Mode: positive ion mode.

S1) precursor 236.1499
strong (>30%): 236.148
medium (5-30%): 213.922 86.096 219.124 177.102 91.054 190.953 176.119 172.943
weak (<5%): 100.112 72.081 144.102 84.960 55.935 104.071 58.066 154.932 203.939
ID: Neutral losses: NH3 to 219.124. Small ions: 144.102 C7H14NO2+, 104.071 C4H10NO2+, 100.112 C6H14N+, 86.096 C5H12N+, 72.081 C4H10N+, 58.066 C3H8N+. No formula scored well. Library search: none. Elutes at 1.4 min.

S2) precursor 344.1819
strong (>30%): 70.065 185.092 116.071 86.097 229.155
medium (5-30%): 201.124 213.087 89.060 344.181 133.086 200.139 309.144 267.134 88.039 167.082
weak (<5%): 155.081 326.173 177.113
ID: Tentatively Asp-Pro-Ile, CCC(C)C(NC(=O)C1CCCN1C(=O)C(N)CC(=O)O)C(=O)O or a related isomer (C15H25N3O6, [M+H]+). Elutes at 1.5 min.
Ranked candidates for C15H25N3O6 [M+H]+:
- Asp-Pro-Ile, CCC(C)C(NC(=O)C1CCCN1C(=O)C(N)CC(=O)O)C(=O)O: 0.24
- Asp-Pro-Leu, CC(C)CC(NC(=O)C1CCCN1C(=O)C(N)CC(=O)O)C(=O)O: 0.05
- Asp-Ile-Pro, CCC(C)C(NC(=O)C(N)CC(=O)O)C(=O)N1CCCC1C(=O)O: 0.04
- Pro-Asp-Ile, CCC(C)C(NC(=O)C(CC(=O)O)NC(=O)C1CCCN1)C(=O)O: 0.03
- other: 0.64
Peak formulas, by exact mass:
- 344.181 precursor
- 309.144 C15H21N2O5+ loss of H2O + NH3
- 267.134 C13H19N2O4+ loss of C2H7NO2
- 229.155 C11H21N2O3+
- 213.087 C9H13N2O4+
- 201.124 C9H17N2O3+
- 200.139 C9H18N3O2+
- 185.092 C8H13N2O3+
- 167.082 C8H11N2O2+
- 155.081 C7H11N2O2+
- 133.086 C6H13O3+
- 116.071 C5H10NO2+
- 89.060 C4H9O2+
- 88.039 C3H6NO2+
- 86.097 C5H12N+
- 70.065 C4H8N+

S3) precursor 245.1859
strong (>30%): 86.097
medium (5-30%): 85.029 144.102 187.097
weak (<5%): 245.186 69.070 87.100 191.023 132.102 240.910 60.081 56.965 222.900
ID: Tentatively Leucylleucine, CC(C)CC(N)C(=O)NC(CC(C)C)C(=O)O or a related isomer (C12H24N2O3, [M+H]+). Elutes at 1.4 min.
Ranked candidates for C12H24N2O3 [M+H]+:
- Leucylleucine, CC(C)CC(N)C(=O)NC(CC(C)C)C(=O)O: 0.55
- H-Leu-Ile-OH, CCC(C)C(NC(=O)C(N)CC(C)C)C(=O)O: 0.05
- H-Ile-Leu-OH, CCC(C)C(N)C(=O)NC(CC(C)C)C(=O)O: 0.04
- Isoleucylisoleucine, CCC(C)C(N)C(=O)NC(C(=O)O)C(C)CC: 0.03
- other: 0.33
Peak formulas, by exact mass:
- 245.186 precursor
- 144.102 C7H14NO2+
- 86.097 C5H12N+
- 85.029 C4H5O2+

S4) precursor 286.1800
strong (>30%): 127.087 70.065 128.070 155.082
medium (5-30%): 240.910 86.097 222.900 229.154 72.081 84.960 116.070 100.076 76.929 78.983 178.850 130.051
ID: Small ions: 116.070 C5H10NO2+, 86.097 C5H12N+, 72.081 C4H10N+, 70.065 C4H8N+. No formula scored well. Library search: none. Elutes at 1.4 min.

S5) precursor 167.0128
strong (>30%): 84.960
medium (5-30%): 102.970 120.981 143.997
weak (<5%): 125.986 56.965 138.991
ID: Likely inorganic or metal-containing ion. Elutes at 1.5 min.

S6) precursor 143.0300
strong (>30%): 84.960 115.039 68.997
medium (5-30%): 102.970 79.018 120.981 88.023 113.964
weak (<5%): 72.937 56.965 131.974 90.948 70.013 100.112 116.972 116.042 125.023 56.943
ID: No formula scored well. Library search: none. Elutes at 1.4 min.

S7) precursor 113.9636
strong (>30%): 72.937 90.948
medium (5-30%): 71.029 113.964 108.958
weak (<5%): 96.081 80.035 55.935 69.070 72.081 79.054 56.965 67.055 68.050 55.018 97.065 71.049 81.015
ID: Reads as iron adduct ion (FeC2H4NO+). Elutes at 1.2 min.

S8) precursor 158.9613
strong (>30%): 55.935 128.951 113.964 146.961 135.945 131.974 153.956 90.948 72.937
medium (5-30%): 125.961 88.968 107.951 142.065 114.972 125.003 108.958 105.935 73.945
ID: Likely inorganic or metal-containing ion. Elutes at 1.4 min.

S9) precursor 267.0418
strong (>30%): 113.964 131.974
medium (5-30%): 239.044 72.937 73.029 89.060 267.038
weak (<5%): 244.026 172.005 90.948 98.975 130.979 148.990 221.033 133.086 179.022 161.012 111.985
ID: Reads as iron adduct ion (FeC10H15N2O3+). Elutes at 1.2 min.

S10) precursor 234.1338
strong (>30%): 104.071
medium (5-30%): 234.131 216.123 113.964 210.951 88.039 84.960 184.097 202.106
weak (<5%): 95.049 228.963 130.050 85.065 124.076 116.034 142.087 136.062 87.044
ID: Tentatively Methyl pantothenate, COC(=O)CCNC(=O)C(O)C(C)(C)CO (C10H19NO5, [M+H]+). Class: Carboxylic acids and derivatives. Elutes at 1.5 min.
Ranked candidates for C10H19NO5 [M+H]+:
- Methyl pantothenate, COC(=O)CCNC(=O)C(O)C(C)(C)CO: 0.62
- other: 0.38
Peak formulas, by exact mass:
- 234.131 precursor
- 216.123 C10H18NO4+ loss of H2O
- 202.106 C9H16NO4+ loss of CH4O
- 184.097 C9H14NO3+ loss of CH6O2
- 104.071 C4H10NO2+
- 88.039 C3H6NO2+

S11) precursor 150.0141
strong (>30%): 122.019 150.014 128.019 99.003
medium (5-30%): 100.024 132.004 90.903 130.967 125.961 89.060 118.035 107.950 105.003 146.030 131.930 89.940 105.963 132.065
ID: Neutral losses: H2O to 132.004, CO to 122.019. No formula scored well. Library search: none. Elutes at 1.3 min.

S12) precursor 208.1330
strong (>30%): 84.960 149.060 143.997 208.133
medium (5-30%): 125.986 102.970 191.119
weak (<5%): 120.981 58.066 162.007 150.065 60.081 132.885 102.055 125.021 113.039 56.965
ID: Best ion formula, uncertain: C12H18NO2+. Some main peaks are unassigned, so the spectrum may be mixed. Elutes at 1.4 min.

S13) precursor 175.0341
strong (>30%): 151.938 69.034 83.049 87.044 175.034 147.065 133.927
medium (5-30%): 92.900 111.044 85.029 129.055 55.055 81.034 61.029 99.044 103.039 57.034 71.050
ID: Likely inorganic or metal-containing ion. A better scan would help confirm this. Elutes at 1.3 min.

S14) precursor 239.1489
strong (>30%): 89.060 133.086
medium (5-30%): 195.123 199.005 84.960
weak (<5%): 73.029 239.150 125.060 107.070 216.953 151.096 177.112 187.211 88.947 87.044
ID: Likely pentaethylene glycol, OCCOCCOCCOCCOCCO (C10H22O6, [M+H]+). Elutes at 1.3 min.
Ranked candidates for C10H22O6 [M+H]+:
- pentaethylene glycol, OCCOCCOCCOCCOCCO: 0.86
- other: 0.14
Peak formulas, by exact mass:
- 239.150 precursor
- 195.123 C8H19O5+ loss of C2H4O
- 133.086 C6H13O3+
- 89.060 C4H9O2+
- 73.029 C3H5O2+

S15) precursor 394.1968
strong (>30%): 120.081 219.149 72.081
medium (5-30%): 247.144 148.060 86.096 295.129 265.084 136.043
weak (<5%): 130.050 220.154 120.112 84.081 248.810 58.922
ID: C19H28N3O6+; most likely C19H27N3O6 as [M+H]+. No structure assigned. A better scan would help confirm this. Elutes at 1.4 min.
Ranked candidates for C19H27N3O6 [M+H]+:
- Val-Phe-Glu, CC(C)C(N)C(=O)NC(Cc1ccccc1)C(=O)NC(CCC(=O)O)C(=O)O: 0.49
- other: 0.51
Peak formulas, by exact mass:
- 295.129 C14H19N2O5+ loss of C5H9NO
- 247.144 C14H19N2O2+
- 219.149 C13H19N2O+
- 148.060 C5H10NO4+
- 130.050 C5H8NO3+
- 120.081 C8H10N+
- 86.096 C5H12N+
- 72.081 C4H10N+

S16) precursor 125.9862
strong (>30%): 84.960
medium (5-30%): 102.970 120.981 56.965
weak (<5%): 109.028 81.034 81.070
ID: Reads as calcium adduct ion (CaC3H4NO2+). Elutes at 1.3 min.

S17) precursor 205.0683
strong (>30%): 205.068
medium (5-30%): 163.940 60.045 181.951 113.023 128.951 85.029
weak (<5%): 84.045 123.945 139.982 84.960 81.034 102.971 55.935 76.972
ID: Best ion formula, uncertain: C6H14NaO6+. A better scan would help confirm this. Elutes at 1.2 min.

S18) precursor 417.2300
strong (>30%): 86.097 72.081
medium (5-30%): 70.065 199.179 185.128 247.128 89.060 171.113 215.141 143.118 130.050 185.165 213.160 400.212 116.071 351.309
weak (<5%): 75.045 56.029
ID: Small ions: 143.118 C7H15N2O+, 130.050 C5H8NO3+, 116.071 C5H10NO2+, 89.060 C4H9O2+, 86.097 C5H12N+, 72.081 C4H10N+, 70.065 C4H8N+. No formula scored well. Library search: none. Elutes at 1.3 min.

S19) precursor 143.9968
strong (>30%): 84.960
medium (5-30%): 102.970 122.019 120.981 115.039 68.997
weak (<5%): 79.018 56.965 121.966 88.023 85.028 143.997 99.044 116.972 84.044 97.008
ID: Likely inorganic or metal-containing ion. Elutes at 1.3 min.

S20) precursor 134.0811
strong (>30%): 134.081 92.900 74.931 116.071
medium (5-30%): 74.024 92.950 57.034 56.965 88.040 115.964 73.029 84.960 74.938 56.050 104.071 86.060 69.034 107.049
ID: The ion is C5H12NO3+. Elutes at 1.3 min.

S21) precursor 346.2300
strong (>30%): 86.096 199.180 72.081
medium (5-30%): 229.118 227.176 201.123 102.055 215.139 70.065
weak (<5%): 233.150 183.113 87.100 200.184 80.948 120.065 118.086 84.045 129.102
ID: Small ions: 102.055 C4H8NO2+, 86.096 C5H12N+, 72.081 C4H10N+, 70.065 C4H8N+. No formula scored well. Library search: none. Elutes at 1.4 min.

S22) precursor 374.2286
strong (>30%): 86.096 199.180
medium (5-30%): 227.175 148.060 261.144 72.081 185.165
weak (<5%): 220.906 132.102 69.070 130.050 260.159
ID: Tentatively Ile-Ile-Glu, CCC(C)C(N)C(=O)NC(C(=O)NC(CCC(=O)O)C(=O)O)C(C)CC or a related isomer (C17H31N3O6, [M+H]+). Elutes at 1.2 min.
Ranked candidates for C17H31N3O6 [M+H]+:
- Ile-Ile-Glu, CCC(C)C(N)C(=O)NC(C(=O)NC(CCC(=O)O)C(=O)O)C(C)CC: 0.16
- Leu-Leu-Glu, CC(C)CC(N)C(=O)NC(CC(C)C)C(=O)NC(CCC(=O)O)C(=O)O: 0.10
- Ile-Leu-Glu, CCC(C)C(N)C(=O)NC(CC(C)C)C(=O)NC(CCC(=O)O)C(=O)O: 0.07
- Leu-Ile-Glu, CCC(C)C(NC(=O)C(N)CC(C)C)C(=O)NC(CCC(=O)O)C(=O)O: 0.05
- other: 0.62
Peak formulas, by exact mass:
- 261.144 C11H21N2O5+
- 227.175 C12H23N2O2+
- 199.180 C11H23N2O+
- 185.165 C10H21N2O+
- 148.060 C5H10NO4+
- 86.096 C5H12N+
- 72.081 C4H10N+

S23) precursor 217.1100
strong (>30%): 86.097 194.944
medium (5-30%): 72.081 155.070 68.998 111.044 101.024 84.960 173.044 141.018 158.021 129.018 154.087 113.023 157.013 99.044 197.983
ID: Small ions: 86.097 C5H12N+, 72.081 C4H10N+. No formula scored well. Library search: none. Elutes at 1.2 min.

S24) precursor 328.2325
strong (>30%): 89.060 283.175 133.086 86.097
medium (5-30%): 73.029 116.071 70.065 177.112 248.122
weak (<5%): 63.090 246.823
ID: Best ion formula, uncertain: C14H34NO7+. Elutes at 1.4 min.
Peak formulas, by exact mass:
- 283.175 C12H27O7+ loss of C2H7N
- 177.112 C8H17O4+
- 133.086 C6H13O3+
- 89.060 C4H9O2+
- 73.029 C3H5O2+

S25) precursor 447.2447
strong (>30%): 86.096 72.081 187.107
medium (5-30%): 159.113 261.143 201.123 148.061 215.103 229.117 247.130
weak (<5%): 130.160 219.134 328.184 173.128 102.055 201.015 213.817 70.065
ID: C19H35N4O8+; most likely C19H34N4O8 as [M+H]+. No structure assigned. A better scan would help confirm this. Elutes at 1.4 min.
Ranked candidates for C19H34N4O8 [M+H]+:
- CCC(C)C(N)C(=O)NC(C(=O)NC(C(=O)NC(CC(=O)O)C(=O)O)C(C)C)C(C)O (in silico): 0.12
- other: 0.88
Peak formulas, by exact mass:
- 261.143 C11H21N2O5+
- 247.130 C10H19N2O5+
- 229.117 C10H17N2O4+
- 219.134 C9H19N2O4+
- 215.103 C9H15N2O4+
- 201.123 C9H17N2O3+
- 187.107 C8H15N2O3+
- 173.128 C8H17N2O2+
- 159.113 C7H15N2O2+
- 148.061 C5H10NO4+
- 130.160 C8H20N+
- 102.055 C4H8NO2+
- 86.096 C5H12N+
- 72.081 C4H10N+

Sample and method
Source given for the study: environmental samples
Acquired on: Q Exactive
Preparation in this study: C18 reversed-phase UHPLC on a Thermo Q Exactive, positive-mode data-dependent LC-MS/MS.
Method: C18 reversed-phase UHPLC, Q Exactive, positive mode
Study: EMP 500 Metabolomics
Keywords: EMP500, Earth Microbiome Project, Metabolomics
